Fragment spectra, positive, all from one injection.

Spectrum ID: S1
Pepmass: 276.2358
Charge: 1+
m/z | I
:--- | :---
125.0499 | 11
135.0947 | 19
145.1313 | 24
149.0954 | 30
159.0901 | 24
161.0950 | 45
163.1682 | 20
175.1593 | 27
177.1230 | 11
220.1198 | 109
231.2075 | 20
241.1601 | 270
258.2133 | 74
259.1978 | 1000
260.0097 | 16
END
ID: Ion formula probably C18H30NO+. A better scan would help confirm this. Much of the strong signal is not assigned to this ion. RT = 12 s

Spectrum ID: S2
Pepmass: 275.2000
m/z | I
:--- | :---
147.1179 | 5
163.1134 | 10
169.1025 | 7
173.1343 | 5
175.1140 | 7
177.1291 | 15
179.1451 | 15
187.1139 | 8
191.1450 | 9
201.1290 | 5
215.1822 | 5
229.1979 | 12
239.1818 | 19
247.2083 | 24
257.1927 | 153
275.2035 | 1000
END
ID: Ion formula probably C18H27O2+. Estimated probability 0.80. RT = 35 s.
Peak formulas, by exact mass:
  m/z 275.2035 precursor
  m/z 257.1927 C18H25O+
  m/z 247.2083 C17H27O+
  m/z 239.1818 C18H23+
  m/z 229.1979 C17H25+
  m/z 191.1450 C13H19O+
  m/z 187.1139 C13H15O+
  m/z 179.1451 C12H19O+
  m/z 177.1291 C12H17O+
  m/z 175.1140 C12H15O+
  m/z 163.1134 C11H15O+
Candidates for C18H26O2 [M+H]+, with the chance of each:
  Nandrolone, CC12CCC3C4CCC(=O)C=C4CCC3C1CCC2O: 0.10
  CC12CCC3C4=CC(=O)CCC4CCC3C1CCC2O: 0.07
  other: 0.83

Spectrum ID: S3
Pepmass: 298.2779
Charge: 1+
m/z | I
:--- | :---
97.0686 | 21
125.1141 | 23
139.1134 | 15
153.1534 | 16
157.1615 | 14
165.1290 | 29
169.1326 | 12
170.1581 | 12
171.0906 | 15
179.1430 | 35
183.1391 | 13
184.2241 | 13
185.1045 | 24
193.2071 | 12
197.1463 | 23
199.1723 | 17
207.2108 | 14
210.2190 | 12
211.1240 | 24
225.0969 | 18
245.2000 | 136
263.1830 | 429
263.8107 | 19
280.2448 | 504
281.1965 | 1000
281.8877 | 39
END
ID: Ion formula C18H36NO2+; adduct and structure open. A better scan would help confirm this. Much of the strong signal is not assigned to this ion. RT = 40 s

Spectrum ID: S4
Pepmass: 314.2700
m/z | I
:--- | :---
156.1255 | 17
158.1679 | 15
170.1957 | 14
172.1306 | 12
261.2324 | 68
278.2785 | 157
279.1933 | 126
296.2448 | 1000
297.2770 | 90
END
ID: Ion formula C18H36NO3+; adduct and structure open. A better scan would help confirm this. Much of the strong signal is not assigned to this ion. RT = 42 s

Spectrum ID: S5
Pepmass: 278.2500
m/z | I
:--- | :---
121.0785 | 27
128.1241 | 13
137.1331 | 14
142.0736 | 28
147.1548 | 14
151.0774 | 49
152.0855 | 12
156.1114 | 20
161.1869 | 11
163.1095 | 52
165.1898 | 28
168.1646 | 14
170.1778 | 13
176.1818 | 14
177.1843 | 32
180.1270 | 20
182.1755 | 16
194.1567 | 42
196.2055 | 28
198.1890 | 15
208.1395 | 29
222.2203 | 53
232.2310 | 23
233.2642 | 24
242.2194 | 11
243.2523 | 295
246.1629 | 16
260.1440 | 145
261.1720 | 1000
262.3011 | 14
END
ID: Ion formula C18H32NO+; adduct and structure open. A better scan would help confirm this. Much of the strong signal is not assigned to this ion. RT = 53 s

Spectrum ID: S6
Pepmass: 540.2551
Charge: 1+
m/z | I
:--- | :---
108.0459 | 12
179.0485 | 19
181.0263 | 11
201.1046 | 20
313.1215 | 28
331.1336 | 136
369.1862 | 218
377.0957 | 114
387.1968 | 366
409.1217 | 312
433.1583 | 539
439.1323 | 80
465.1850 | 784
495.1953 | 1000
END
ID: Neutral losses: C2H7N to 495.1953. Ranked ion formulas (unconfirmed): C30H39NO6P+, score 0.08. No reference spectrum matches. RT = 56 s

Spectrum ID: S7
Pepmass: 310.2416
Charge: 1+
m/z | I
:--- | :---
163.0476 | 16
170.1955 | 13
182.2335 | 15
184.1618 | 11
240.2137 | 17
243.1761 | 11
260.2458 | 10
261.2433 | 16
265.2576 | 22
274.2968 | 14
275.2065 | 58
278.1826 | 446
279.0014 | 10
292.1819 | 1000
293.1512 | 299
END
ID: Ion formula C18H32NO3+; adduct and structure open. A better scan would help confirm this. Much of the strong signal is not assigned to this ion. RT = 73 s

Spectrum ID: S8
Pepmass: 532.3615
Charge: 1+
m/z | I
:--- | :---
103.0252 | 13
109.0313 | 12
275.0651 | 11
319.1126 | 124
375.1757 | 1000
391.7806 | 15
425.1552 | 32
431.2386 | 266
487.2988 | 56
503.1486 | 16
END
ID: Ranked ion formulas (unconfirmed): C31H51NO4P+, score 0.55. If right, neutral C31H50NO4P, [M+H]+. Under C31H51NO4P+: main product ions: 487.2988 C29H44O4P+, 431.2386 C25H36O4P+, 375.1757 C21H28O4P+, 319.1126 C17H20O4P+. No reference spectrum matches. RT = 87 s

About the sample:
Source: Mus musculus
MS platform: LTQ Orbitrap Velos
Preparation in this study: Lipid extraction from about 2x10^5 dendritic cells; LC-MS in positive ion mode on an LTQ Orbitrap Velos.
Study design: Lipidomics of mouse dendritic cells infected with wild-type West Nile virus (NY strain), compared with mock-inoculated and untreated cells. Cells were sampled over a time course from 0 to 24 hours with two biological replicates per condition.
Time: 0 h
Method: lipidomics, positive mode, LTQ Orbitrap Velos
Material: dendritic cells
Treatment: untreated
Dataset: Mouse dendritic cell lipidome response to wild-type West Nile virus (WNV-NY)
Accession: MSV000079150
